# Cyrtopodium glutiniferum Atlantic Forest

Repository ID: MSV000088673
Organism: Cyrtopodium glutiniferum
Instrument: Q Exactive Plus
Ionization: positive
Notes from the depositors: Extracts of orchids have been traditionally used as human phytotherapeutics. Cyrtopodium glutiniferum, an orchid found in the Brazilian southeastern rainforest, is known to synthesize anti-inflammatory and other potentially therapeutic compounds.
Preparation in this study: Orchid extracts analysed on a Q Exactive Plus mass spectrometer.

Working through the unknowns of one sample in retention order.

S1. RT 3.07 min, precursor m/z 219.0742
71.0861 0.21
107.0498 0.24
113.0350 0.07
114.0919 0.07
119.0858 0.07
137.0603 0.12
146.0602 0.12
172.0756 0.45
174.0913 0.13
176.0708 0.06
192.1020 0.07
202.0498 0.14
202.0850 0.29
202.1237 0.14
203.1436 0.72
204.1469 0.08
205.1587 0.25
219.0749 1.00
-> The ion is C9H12N2NaO3+. Another ion of the same compound would help confirm this.

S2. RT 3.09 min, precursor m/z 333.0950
84.0812 0.02
85.0289 0.02 <C4H5O2+>
98.9847 0.11 <C2H4KO2+>
107.0498 0.15 <C7H7O+>
108.0525 0.04
137.0601 0.47 <C8H9O2+ (loss of C4H13KO6)>
164.0720 0.02
260.8286 0.02
293.1020 0.04
306.9501 0.02
333.0948 1.00 <C12H22KO8+ (precursor)>
-> C12H22KO8+; most likely C12H22O8 as [M+K]+. No structure assigned. Another ion of the same compound would help confirm this.

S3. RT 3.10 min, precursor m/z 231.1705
72.0815 0.07 <C4H10N+ (loss of C7H13NO3)>
86.0608 0.03
86.0971 1.00 <C5H12N+ (loss of C6H11NO3)>
87.1004 0.07
98.0604 0.03
98.0970 0.06 <C6H12N+ (loss of C5H11NO3)>
107.0496 0.06 <C7H7O+ (loss of C4H16N2O2)>
113.0601 0.04
118.0867 0.03
126.0666 0.19
130.0505 0.02
168.0810 0.03
174.1286 0.05
185.1085 0.04
213.0668 0.02
214.1081 0.04
214.1435 0.03
231.1690 0.06 <C11H23N2O3+ (precursor)>
-> [M+H]+ of C11H22N2O3; a weak lead is H-Ile-Val-OH, CCC(C)C(N)C(=O)NC(C(=O)O)C(C)C or something close to it. Class: Carboxylic acids and derivatives.
Chance of each structure for C11H22N2O3 [M+H]+: 0.24 H-Ile-Val-OH, CCC(C)C(N)C(=O)NC(C(=O)O)C(C)C; 0.06 Leucylvaline, CC(C)CC(N)C(=O)NC(C(=O)O)C(C)C; 0.70 not listed

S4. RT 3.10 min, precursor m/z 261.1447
69.0707 0.06 <C5H9+ (loss of C6H12N2O5)>
84.0452 0.47 <C4H6NO+ (loss of C7H15NO4)>
86.0971 1.00 <C5H12N+ (loss of C6H9NO5)>
87.1004 0.07
102.0552 0.02
107.0498 0.03
121.0651 0.09 <C8H9O+ (loss of C3H12N2O4)>
130.0504 0.16 <C5H8NO3+ (loss of C6H13NO2)>
132.1024 0.56 <C6H14NO2+ (loss of C5H7NO3)>
133.1057 0.03
149.0235 0.08
170.1173 0.02
186.0217 0.02
198.1127 0.13 <C10H16NO3+ (loss of CH5NO2)>
243.0425 0.03
244.0953 0.03
244.1187 0.10 <C11H18NO5+ (loss of NH3)>
261.1472 0.21 <C11H21N2O5+ (precursor)>
-> [M+H]+ of C11H20N2O5; a weak lead is 2-[[(4S)-4-amino-4-carboxybutanoyl]amino]hexanoic acid, CCCCC(NC(=O)CCC(N)C(=O)O)C(=O)O or something close to it. Class: Carboxylic acids and derivatives.
Chance of each structure for C11H20N2O5 [M+H]+: 0.30 gamma-Glutamylleucine, CC(C)CC(NC(=O)CCC(N)C(=O)O)C(=O)O; 0.15 gamma-Glu-Ile, CCC(C)C(NC(=O)CCC(N)C(=O)O)C(=O)O; 0.08 2-[[(4S)-4-amino-4-carboxybutanoyl]amino]hexanoic acid, CCCCC(NC(=O)CCC(N)C(=O)O)C(=O)O; 0.47 not listed

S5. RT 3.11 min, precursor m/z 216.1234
67.0551 0.27 <C5H7+ (loss of C5H11NO4)>
73.0656 0.19 <C4H9O+ (loss of C6H9NO3)>
81.0341 0.21 <C5H5O+ (loss of C5H13NO3)>
83.0500 0.21 <C5H7O+ (loss of C5H11NO3)>
85.0654 0.22 <C5H9O+ (loss of C5H9NO3)>
86.0608 0.17 <C4H8NO+ (loss of C6H10O3)>
97.0293 0.15 <C5H5O2+ (loss of C5H13NO2)>
98.0608 0.18 <C5H8NO+ (loss of C5H10O3)>
111.0446 0.35 <C6H7O2+ (loss of C4H11NO2)>
113.0603 1.00 <C6H9O2+ (loss of C4H9NO2)>
129.0550 0.27 <C6H9O3+ (loss of C4H9NO)>
144.0813 0.32 <C10H10N+ (loss of H8O4)>
155.0704 0.53 <C8H11O3+ (loss of C2H7NO)>
157.0650 0.18
158.0604 0.83
173.0813 0.43 <C8H13O4+ (loss of C2H5N)>
198.1132 0.22 <C10H16NO3+ (loss of H2O)>
216.1244 0.44 <C10H18NO4+ (precursor)>
-> C10H18NO4+; most likely C10H17NO4 as [M+H]+. No structure assigned.
Chance of each structure for C10H17NO4 [M+H]+: 0.13 CC(=O)CCCC(=O)NCCCC(=O)O (in silico); 0.07 Fuscoatramide, CC(=CC(=O)NCCCC(=O)O)CCO; 0.80 not listed

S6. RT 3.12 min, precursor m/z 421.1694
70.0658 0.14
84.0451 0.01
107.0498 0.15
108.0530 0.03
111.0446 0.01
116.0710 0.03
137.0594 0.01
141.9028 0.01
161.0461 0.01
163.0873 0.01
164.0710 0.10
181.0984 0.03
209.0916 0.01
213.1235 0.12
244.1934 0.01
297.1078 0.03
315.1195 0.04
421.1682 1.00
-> By mass alone: 116.0710 C5H10NO2+, 111.0446 C6H7O2+, 107.0498 C7H7O+, 84.0451 C4H6NO+, 70.0658 C4H8N+.

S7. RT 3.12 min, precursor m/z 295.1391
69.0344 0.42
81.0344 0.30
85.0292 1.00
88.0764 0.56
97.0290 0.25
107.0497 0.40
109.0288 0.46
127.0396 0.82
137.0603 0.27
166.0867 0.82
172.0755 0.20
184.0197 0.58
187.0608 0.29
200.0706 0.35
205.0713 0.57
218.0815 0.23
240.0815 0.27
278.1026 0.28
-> By mass alone: 88.0764 C4H10NO+, 85.0292 C4H5O2+.

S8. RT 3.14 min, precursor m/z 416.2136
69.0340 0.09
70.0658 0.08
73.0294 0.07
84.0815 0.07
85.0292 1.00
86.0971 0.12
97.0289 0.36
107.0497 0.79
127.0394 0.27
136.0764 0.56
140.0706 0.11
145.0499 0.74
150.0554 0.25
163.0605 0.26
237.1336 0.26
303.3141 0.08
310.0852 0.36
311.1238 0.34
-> By mass alone: 163.0605 C6H11O5+, 145.0499 C6H9O4+, 136.0764 C8H10NO+, 127.0394 C6H7O3+, 107.0497 C7H7O+, 97.0289 C5H5O2+, 86.0971 C5H12N+, 85.0292 C4H5O2+, 84.0815 C5H10N+, 70.0658 C4H8N+, 69.0340 C4H5O+.

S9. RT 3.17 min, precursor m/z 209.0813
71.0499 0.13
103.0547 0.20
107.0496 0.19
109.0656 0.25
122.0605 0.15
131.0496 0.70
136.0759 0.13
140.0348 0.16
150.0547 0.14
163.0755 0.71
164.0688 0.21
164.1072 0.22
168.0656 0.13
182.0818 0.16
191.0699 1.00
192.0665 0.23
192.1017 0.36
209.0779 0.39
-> The ion is C11H13O4+. Another ion of the same compound would help confirm this.

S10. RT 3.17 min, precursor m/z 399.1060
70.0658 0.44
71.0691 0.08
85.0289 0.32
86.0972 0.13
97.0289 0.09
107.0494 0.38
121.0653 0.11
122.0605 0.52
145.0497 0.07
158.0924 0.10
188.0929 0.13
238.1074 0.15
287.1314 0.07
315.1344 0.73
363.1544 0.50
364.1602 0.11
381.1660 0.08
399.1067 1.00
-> By mass alone: 122.0605 C7H8NO+, 121.0653 C8H9O+, 107.0494 C7H7O+, 97.0289 C5H5O2+, 86.0972 C5H12N+, 85.0289 C4H5O2+, 70.0658 C4H8N+.

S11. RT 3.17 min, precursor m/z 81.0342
51.0238 0.01
53.0031 0.01
53.0395 0.29 <C4H5+ (loss of CO)>
54.0428 0.02
55.0550 0.01
65.0395 0.01
67.0425 0.04
79.0549 0.12
81.0342 1.00 <C5H5O+ (precursor)>
-> Best ion formula, uncertain: C5H5O+.

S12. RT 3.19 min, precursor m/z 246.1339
71.0499 0.29 <C4H7O+ (loss of C7H13NO4)>
81.0343 0.18 <C5H5O+ (loss of C6H15NO4)>
84.0815 0.14 <C5H10N+ (loss of C6H10O5)>
85.0290 0.14 <C4H5O2+ (loss of C7H15NO3)>
88.0764 0.33 <C4H10NO+ (loss of C7H10O4)>
95.0498 0.15 <C6H7O+ (loss of C5H13NO4)>
97.0292 0.14 <C5H5O2+ (loss of C6H15NO3)>
107.0498 1.00 <C7H7O+ (loss of C4H13NO4)>
109.0294 0.14 <C6H5O2+ (loss of C5H15NO3)>
113.0601 0.30 <C6H9O2+ (loss of C5H11NO3)>
123.0446 0.84 <C7H7O2+ (loss of C4H13NO3)>
125.1079 0.18
127.0395 0.31 <C6H7O3+ (loss of C5H13NO2)>
134.0816 0.55 <C5H12NO3+ (loss of C6H8O2)>
189.0303 0.19
201.1024 0.19
228.1240 0.15 <C11H18NO4+ (loss of H2O)>
246.1359 0.33 <C11H20NO5+ (precursor)>
-> Best ion formula, uncertain: C11H20NO5+.

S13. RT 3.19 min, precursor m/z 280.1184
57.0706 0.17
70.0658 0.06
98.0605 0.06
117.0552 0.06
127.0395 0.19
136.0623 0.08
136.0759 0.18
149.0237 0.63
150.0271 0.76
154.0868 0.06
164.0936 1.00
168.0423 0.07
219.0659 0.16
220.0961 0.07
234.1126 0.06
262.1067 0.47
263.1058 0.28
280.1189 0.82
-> Best ion formula, uncertain: C14H18NO5+. Another ion of the same compound would help confirm this.

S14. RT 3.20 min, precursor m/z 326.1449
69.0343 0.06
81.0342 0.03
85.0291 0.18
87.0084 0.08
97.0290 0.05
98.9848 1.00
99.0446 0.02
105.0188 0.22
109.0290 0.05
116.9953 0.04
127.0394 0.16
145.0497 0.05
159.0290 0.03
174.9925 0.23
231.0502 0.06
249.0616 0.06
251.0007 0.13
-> C12H24NO9+; most likely C12H20O9 as [M+NH4]+. No structure assigned. Some main peaks are unassigned, so the spectrum may be mixed.

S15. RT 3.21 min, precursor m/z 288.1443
57.0705 0.02
69.0342 0.03
81.0341 0.03
84.0815 0.04
85.0291 0.04
101.0603 0.03
107.0497 1.00 <C7H7O+ (loss of C6H15NO5)>
108.0528 0.07
112.0762 0.03
123.0447 0.08 <C7H7O2+ (loss of C6H15NO4)>
127.0393 0.08 <C6H7O3+ (loss of C7H15NO3)>
136.0759 0.03
137.0594 0.03
182.0819 0.02
225.1027 0.05
243.1123 0.03
248.0894 0.04
271.1066 0.20
-> C13H22NO6+; most likely C13H18O6 as [M+NH4]+. No structure assigned.
